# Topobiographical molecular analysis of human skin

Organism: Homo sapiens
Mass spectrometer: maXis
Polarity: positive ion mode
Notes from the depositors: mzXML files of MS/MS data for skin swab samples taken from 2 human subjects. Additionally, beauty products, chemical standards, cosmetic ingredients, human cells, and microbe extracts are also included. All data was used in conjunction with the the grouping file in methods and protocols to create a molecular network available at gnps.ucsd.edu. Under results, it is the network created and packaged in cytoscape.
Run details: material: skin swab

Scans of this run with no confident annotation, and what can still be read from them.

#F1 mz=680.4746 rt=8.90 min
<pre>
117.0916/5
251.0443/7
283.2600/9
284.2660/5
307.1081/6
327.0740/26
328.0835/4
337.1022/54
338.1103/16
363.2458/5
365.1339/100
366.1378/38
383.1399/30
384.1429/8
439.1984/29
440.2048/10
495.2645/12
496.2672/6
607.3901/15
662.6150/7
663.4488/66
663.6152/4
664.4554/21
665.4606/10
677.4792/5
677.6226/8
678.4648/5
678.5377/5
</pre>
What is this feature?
Best ion formula, uncertain: C42H67NO4P+. This scan alone may not settle the call.

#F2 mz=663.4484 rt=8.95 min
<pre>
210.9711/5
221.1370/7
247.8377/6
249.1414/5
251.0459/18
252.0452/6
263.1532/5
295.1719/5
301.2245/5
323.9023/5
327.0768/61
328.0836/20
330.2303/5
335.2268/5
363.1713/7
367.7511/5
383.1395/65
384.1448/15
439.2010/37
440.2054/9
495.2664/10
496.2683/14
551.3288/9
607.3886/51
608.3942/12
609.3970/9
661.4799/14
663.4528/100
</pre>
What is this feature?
Likely Tris(2,4-di-tert-butylphenyl)phosphate, CC(C)(C)c1ccc(OP(=O)(Oc2ccc(C(C)(C)C)cc2C(C)(C)C)Oc2ccc(C(C)(C)C)cc2C(C)(C)C)c(C(C)(C)C)c1 (C42H63O4P, [M+H]+). Class: Organic phosphoric acids and derivatives.
Assigned peaks: 663.4528 = C42H64O4P+ (precursor) | 609.3970 = C38H58O4P+ | 607.3886 = C38H56O4P+ | 551.3288 = C34H48O4P+ | 495.2664 = C30H40O4P+ | 439.2010 = C26H32O4P+ | 383.1395 = C22H24O4P+
Ranked candidates for C42H63O4P [M+H]+: Tris(2,4-di-tert-butylphenyl)phosphate, CC(C)(C)c1ccc(OP(=O)(Oc2ccc(C(C)(C)C)cc2C(C)(C)C)Oc2ccc(C(C)(C)C)cc2C(C)(C)C)c(C(C)(C)C)c1, p=0.72 | none of these, p=0.28

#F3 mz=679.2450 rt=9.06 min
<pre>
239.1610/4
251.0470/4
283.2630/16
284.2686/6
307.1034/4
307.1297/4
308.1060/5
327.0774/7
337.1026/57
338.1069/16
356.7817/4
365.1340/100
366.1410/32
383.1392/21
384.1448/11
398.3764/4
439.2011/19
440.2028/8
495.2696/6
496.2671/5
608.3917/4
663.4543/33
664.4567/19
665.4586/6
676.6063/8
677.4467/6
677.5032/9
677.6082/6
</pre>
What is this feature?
Best ion formula, uncertain: C35H35N8O5S+.
Ranked candidates for C35H34N8O5S [M+H]+: [C-]#[N+]C(=Cc1cc2c(s1)-c1ccc(N(C)CCOC(=O)NCc3ccc(COc4nc(N)nc5nc[nH]c45)cc3)cc1C2(C)C)C(=O)OC, p=0.21 | COC(=O)C(C#N)=Cc1cc2c(s1)-c1ccc(N(C)CCOC(=O)NCc3ccc(COc4nc(N)nc5nc[nH]c45)cc3)cc1C2(C)C, p=0.13 | none of these, p=0.66
